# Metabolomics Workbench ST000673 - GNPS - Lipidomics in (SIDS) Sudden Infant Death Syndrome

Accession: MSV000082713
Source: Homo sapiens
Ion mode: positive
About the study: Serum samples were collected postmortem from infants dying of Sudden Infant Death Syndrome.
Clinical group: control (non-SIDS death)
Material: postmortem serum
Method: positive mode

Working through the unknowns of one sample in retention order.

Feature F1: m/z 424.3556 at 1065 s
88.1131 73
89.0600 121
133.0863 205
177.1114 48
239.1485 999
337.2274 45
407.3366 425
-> Fragments with one fitting formula: 89.0600 C4H9O2+, 88.1131 C5H14N+. No confident formula. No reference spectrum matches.

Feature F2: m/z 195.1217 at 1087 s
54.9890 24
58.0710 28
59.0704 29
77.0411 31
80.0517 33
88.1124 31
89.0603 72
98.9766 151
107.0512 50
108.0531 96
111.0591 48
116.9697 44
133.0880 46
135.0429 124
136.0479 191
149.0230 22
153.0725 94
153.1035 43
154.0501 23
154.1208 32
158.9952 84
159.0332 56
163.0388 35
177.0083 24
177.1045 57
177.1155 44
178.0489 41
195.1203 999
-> Precursor loses C3H9N to 136.0479. Fragments with one fitting formula: 89.0603 C4H9O2+, 88.1124 C5H14N+. No confident formula. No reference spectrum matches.

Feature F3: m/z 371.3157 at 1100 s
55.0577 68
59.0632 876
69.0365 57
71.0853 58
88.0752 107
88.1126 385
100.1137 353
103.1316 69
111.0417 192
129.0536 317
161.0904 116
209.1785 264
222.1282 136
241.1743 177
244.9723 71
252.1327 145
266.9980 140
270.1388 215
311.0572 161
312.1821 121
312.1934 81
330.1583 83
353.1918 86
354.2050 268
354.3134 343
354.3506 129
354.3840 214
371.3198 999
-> Fragments with one fitting formula: 88.1126 C5H14N+, 88.0752 C4H10NO+, 71.0853 C5H11+. No confident formula. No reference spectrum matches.

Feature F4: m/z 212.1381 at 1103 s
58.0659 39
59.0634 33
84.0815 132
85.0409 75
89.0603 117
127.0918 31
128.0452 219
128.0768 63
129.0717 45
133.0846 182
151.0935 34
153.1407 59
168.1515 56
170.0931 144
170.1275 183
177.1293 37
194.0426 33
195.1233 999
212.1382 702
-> Precursor loses C2H2O to 170.1275. Fragments with one fitting formula: 89.0603 C4H9O2+, 84.0815 C5H10N+. No confident formula. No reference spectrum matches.

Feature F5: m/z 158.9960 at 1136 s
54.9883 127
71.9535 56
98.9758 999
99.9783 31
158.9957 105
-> Likely inorganic or metal-containing ion. Estimated probability 0.80.

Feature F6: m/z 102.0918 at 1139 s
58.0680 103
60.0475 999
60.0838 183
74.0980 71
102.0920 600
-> Best ion formula, uncertain: C5H12NO+.

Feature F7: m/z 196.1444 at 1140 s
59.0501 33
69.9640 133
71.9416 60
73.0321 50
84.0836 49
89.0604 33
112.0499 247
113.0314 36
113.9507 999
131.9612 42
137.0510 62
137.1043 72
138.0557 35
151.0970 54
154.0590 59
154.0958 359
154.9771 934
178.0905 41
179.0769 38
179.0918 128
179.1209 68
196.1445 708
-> Best ion formula, uncertain: C10H18N3O+. This ion alone may not settle the call. Much of the strong signal is not assigned to this ion.

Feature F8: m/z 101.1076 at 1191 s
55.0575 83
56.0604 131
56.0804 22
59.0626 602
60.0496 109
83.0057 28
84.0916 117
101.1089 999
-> Best ion formula, uncertain: C5H13N2+. May be an in-source fragment.

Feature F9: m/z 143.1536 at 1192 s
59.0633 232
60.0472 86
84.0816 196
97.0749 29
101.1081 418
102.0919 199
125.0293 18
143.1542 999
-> Ion C8H19N2+, likely [M+H]+ of C8H18N2; structure open. Estimated probability 0.87.
Possible structures for C8H18N2 [M+H]+ (probability): N,N'-di(propan-2-yl)ethene-1,2-diamine, CC(C)NC=CNC(C)C (0.06); N,N'-di(propan-2-yl)ethanimidamide, CC(=NC(C)C)NC(C)C (0.06); something else (0.88)
Peaks: m/z 84.0816 C5H10N+ (C3H9N lost); m/z 101.1081 C5H13N2+ (C3H6 lost); m/z 143.1542 precursor

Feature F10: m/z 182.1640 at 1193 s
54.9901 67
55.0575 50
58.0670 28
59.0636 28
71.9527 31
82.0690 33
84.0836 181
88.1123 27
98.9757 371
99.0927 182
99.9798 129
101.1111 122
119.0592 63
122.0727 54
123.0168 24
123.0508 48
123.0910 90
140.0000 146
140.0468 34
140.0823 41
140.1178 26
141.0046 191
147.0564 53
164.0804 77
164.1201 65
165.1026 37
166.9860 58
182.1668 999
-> Best ion formula, uncertain: C10H20N3+. The call may need more than this one scan.
